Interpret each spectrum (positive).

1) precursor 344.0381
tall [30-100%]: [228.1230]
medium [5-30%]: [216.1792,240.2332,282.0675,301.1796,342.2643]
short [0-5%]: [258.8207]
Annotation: Tentative composition C14H16Cl2N3OS+. Confidence 0.58. Eluted at 562 s.
Ranked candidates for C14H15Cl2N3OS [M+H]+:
- Prothioconazole, OC(Cc1ccccc1Cl)(Cn1[nH]cnc1=S)C1(Cl)CC1, p=0.45
- not listed, p=0.55

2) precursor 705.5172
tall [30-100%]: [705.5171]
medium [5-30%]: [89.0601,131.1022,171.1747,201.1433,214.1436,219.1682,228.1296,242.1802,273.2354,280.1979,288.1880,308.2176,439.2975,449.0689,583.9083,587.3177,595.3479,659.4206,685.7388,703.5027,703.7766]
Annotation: Tentative composition C36H74NaO11+. Another ion of the same compound would help confirm this. Some main peaks are unassigned, so the spectrum may be mixed. Eluted at 476 s.

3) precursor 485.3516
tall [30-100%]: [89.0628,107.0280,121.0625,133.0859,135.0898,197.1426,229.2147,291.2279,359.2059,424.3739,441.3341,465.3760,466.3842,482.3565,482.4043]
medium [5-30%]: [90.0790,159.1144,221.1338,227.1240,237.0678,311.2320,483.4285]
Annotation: Tentative composition C27H49O7+. This scan alone may not settle the call. Some main peaks are unassigned, so the spectrum may be mixed. Eluted at 396 s.

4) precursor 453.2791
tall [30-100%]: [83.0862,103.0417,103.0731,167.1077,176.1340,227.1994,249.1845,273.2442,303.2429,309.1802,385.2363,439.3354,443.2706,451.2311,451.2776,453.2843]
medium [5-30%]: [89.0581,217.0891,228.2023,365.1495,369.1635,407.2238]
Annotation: Fragments with one fitting formula: 89.0581 C4H9O2+, 83.0862 C6H11+. Often a marker: 89.0581 (polyethylene glycol unit); isomers are possible. Eluted at 377 s.

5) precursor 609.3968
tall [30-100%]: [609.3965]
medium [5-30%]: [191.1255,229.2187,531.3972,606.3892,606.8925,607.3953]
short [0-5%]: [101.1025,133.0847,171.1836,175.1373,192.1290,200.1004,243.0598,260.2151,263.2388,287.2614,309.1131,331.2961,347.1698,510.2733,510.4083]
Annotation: Fragments with one fitting formula: 171.1836 C10H23N2+. Eluted at 405 s.

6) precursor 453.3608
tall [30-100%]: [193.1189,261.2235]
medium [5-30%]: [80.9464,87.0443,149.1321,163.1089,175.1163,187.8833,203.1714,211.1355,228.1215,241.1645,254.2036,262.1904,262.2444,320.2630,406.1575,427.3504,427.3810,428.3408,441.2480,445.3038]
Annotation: Tentative composition C27H49O5+. Another ion of the same compound would help confirm this. Some main peaks are unassigned, so the spectrum may be mixed. Eluted at 465 s.

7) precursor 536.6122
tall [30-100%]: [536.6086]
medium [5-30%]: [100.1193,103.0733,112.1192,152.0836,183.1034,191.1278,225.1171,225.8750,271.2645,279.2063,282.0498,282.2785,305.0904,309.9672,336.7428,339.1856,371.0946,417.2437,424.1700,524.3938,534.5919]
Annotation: Tentative composition C37H78N+. This scan alone may not settle the call. Eluted at 493 s.

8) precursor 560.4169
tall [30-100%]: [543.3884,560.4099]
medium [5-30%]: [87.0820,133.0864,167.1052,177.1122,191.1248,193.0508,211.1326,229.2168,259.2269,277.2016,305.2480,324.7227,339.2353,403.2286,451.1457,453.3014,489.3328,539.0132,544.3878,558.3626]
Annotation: Mass differences fit NH3 to 543.3884. Fragments with one fitting formula: 87.0820 C5H11O+. Eluted at 405 s.

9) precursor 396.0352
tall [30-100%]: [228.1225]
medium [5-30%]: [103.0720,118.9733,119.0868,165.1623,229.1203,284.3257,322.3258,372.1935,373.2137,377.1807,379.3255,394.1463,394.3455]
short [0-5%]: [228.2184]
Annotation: No confident match or formula. Eluted at 546 s.

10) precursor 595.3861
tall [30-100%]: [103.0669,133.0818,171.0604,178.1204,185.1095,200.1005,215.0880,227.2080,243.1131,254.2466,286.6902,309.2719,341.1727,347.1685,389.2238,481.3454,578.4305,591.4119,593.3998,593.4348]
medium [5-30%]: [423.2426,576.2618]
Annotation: Tentative composition C31H56NaO9+. Another ion of the same compound would help confirm this. Eluted at 396 s.

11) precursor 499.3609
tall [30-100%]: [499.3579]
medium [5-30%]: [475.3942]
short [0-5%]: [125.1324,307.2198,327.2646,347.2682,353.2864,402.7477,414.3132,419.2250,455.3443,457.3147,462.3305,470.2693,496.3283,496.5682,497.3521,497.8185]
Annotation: Mass differences fit C3H6 to 457.3147. Fragments with one fitting formula: 125.1324 C9H17+. Eluted at 461 s.

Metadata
Source: Homo sapiens
Acquired on: maXis
Preparation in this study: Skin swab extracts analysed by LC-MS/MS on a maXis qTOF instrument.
This injection: material: skin swab extract
Title: skin swabs
